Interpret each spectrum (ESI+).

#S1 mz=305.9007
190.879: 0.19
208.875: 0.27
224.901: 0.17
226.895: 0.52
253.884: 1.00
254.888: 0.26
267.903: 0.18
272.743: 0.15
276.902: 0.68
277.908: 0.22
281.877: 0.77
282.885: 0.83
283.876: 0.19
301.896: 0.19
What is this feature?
Reads as inorganic or metal-containing ion. This scan alone may not settle the call. It comes off at 893 s.

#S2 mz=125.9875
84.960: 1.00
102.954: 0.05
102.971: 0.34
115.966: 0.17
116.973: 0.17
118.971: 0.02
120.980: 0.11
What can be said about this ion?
Reads as inorganic or metal-containing ion. It comes off at 885 s.

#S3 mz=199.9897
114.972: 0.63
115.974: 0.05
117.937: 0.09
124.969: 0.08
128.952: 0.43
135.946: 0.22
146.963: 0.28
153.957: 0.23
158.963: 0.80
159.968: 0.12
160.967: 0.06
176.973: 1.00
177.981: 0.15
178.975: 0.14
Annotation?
Reads as inorganic or metal-containing ion. It comes off at 896 s.

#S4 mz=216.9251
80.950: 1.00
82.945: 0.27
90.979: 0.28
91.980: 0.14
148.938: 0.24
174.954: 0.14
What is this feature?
Likely salt cluster ion: C2O2ClF3Na3+. It comes off at 875 s.

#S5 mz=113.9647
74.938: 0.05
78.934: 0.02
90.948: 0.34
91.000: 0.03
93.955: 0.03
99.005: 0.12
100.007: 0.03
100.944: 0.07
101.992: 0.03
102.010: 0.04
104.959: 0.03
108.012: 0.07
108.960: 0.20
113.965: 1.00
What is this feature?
Reads as inorganic or metal-containing ion. It comes off at 886 s.

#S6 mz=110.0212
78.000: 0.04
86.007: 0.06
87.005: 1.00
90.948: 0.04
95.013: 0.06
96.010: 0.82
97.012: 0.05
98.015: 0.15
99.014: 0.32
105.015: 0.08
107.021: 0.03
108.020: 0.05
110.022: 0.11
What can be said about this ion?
Likely magnesium adduct ion: MgC2H4N3O+. This scan alone may not settle the call. It comes off at 892 s.

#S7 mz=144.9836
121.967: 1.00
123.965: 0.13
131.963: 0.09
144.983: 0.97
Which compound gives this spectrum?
Reads as inorganic or metal-containing ion. This scan alone may not settle the call. It comes off at 878 s.

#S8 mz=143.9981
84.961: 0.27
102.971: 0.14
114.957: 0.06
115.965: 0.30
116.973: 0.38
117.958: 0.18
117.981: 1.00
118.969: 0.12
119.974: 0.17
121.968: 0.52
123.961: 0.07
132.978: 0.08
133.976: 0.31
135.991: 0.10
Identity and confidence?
Reads as inorganic or metal-containing ion. It comes off at 884 s.

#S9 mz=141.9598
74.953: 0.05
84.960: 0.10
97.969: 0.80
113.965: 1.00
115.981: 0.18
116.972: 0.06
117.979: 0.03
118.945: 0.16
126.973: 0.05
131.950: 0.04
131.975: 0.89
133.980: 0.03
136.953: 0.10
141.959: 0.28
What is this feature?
Reads as inorganic or metal-containing ion. It comes off at 890 s.

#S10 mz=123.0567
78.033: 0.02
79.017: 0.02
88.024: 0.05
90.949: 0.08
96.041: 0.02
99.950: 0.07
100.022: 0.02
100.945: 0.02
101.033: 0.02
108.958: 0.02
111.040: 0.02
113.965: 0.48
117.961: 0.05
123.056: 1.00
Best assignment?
Ion formula probably C6H7N2O+. It comes off at 895 s.

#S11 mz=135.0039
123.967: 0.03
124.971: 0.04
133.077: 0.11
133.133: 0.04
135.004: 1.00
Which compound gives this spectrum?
Reads as inorganic or metal-containing ion. This scan alone may not settle the call. It comes off at 867 s.

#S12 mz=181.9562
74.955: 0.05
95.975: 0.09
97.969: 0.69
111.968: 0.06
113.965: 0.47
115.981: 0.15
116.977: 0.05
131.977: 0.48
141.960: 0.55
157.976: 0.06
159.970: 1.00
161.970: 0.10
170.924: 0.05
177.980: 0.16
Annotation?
Reads as inorganic or metal-containing ion. It comes off at 901 s.

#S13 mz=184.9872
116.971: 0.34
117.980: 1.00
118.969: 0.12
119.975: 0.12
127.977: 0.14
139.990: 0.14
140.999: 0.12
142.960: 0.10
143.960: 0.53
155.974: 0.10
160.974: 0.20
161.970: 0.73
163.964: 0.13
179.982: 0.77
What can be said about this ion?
Reads as inorganic or metal-containing ion. It comes off at 886 s.

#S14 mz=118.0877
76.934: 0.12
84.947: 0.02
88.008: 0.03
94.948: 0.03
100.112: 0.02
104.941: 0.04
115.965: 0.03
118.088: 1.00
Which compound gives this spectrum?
Ion formula probably C5H12NO2+. This scan alone may not settle the call. It comes off at 882 s.

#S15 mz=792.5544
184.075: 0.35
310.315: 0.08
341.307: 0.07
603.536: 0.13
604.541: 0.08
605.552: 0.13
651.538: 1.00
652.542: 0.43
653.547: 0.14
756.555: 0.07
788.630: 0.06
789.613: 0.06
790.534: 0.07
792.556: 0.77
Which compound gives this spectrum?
Peaks explained: 341.307 C21H41O3+, 310.315 C20H40NO+, 184.075 C5H15NO4P+. Composition C45H79NO8P+; not identified further. It comes off at 881 s.

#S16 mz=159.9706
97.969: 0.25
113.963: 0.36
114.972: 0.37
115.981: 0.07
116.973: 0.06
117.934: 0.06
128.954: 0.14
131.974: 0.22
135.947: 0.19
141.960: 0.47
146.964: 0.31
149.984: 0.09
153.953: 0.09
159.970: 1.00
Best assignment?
Reads as inorganic or metal-containing ion. It comes off at 894 s.

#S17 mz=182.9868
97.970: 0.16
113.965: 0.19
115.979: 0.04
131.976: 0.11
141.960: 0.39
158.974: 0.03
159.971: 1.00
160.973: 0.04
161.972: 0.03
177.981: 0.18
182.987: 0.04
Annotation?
Reads as inorganic or metal-containing ion. It comes off at 890 s.

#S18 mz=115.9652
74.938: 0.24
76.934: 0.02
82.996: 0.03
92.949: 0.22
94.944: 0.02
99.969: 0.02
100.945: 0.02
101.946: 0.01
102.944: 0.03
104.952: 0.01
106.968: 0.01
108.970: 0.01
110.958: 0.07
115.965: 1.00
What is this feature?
Reads as inorganic or metal-containing ion. It comes off at 884 s.

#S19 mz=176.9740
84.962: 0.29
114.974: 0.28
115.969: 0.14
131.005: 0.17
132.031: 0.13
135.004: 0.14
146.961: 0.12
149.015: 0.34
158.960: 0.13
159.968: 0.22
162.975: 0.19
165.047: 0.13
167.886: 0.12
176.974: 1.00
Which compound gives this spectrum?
Reads as inorganic or metal-containing ion. This scan alone may not settle the call. It comes off at 894 s.

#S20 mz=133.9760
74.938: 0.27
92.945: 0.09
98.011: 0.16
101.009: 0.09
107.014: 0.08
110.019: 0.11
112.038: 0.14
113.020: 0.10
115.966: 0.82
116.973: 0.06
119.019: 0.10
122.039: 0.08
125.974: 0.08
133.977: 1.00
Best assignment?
Reads as inorganic or metal-containing ion. This scan alone may not settle the call. It comes off at 884 s.

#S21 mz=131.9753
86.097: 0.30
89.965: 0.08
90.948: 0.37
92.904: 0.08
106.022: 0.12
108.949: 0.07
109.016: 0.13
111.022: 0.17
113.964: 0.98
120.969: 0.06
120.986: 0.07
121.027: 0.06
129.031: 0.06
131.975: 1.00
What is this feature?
Reads as inorganic or metal-containing ion. It comes off at 890 s.

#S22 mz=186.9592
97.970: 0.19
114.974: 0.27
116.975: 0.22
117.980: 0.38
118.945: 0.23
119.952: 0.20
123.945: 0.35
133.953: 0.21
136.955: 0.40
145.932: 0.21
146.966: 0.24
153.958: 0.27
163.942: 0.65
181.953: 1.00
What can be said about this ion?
Reads as inorganic or metal-containing ion. This scan alone may not settle the call. It comes off at 900 s.

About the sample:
Acquired on: maXis
Run type: pooled QC
Study: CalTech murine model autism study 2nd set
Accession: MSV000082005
